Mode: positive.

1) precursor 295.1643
strong (>30%): 86.0971 [C5H12N+]
medium (5-30%): 182.0814 [C9H12NO3+] 136.0759 [C8H10NO+] 165.0548 [C9H9O3+] 295.1646 [C15H23N2O4+ (precursor)]
Interpretation: Tentatively H-Leu-Tyr-OH, CC(C)CC(N)C(=O)NC(Cc1ccc(O)cc1)C(=O)O or a related isomer (C15H22N2O4, [M+H]+). RT = 2.4 min.
Possible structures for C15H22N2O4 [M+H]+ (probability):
0.65 H-Leu-Tyr-OH, CC(C)CC(N)C(=O)NC(Cc1ccc(O)cc1)C(=O)O
0.11 Ile-Tyr, CCC(C)C(N)C(=O)NC(Cc1ccc(O)cc1)C(=O)O
0.24 none of these

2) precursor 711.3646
strong (>30%): 229.1184 [C10H17N2O4+] 155.0816 [C7H11N2O2+] 127.0868 [C6H11N2O+]
medium (5-30%): 711.3691 [C31H51N8O11+ (precursor)] 183.1493 [C10H19N2O+] 132.0658 [C5H10NO3+] 286.1397 [C12H20N3O5+] 465.2458 408.2250 [C19H30N5O5+] 86.0970 [C5H12N+] 483.2560 240.1707 [C12H22N3O2+] 426.2347 496.2779 [C23H38N5O7+] 553.2995 421.2192 398.2403 115.0870 [C5H11N2O+] 319.1768 [C16H23N4O3+] 268.1662 [C13H22N3O3+] 263.1390 [C14H19N2O3+] 198.0875 [C8H12N3O3+] 86.0606 [C4H8NO+] 172.1080 [C7H14N3O2+] 206.0925 [C10H12N3O2+] 380.2293
weak (<5%): 562.2991 171.0763 [C7H11N2O3+] 455.2624 [C20H35N6O6+] 266.1504 [C13H20N3O3+] 313.1506 211.1440 141.0656 238.1185 183.1135 352.1613
Interpretation: Tentative composition C31H51N8O11+. A better scan would help confirm this. RT = 2.4 min

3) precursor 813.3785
strong (>30%): 436.1830 383.1927 263.1392 [C14H19N2O3+] 286.1399 [C12H20N3O5+] 165.1024 [C9H13N2O+] 408.1880 333.1558 379.1615 551.2466 [C24H35N6O9+]
medium (5-30%): 266.1136 [C12H16N3O4+] 116.0710 [C5H10NO2+] 171.0765 [C7H11N2O3+] 173.0923 [C7H13N2O3+] 211.1080 [C10H15N2O3+] 268.1291 [C12H18N3O4+] 533.2355 183.0766 [C8H11N2O3+] 86.0606 [C4H8NO+] 250.1189 [C12H16N3O3+] 143.0816 [C6H11N2O2+] 278.1133 [C13H16N3O4+] 418.1729 [C19H24N5O6+]
weak (<5%): 238.1185 [C11H16N3O3+] 142.0500 181.0607 169.0610 155.0817 127.0870
Interpretation: Likely formula C38H52N8O12 ([M+H]+, ion C38H53N8O12+). RT = 2.4 min

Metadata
Organism or sample type: Alteromonas
Instrument: Q Exactive
Method: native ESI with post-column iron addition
Genotype: wild type
Extract: PPL SPE, not acidified
Medium: iron-supplemented medium
Title: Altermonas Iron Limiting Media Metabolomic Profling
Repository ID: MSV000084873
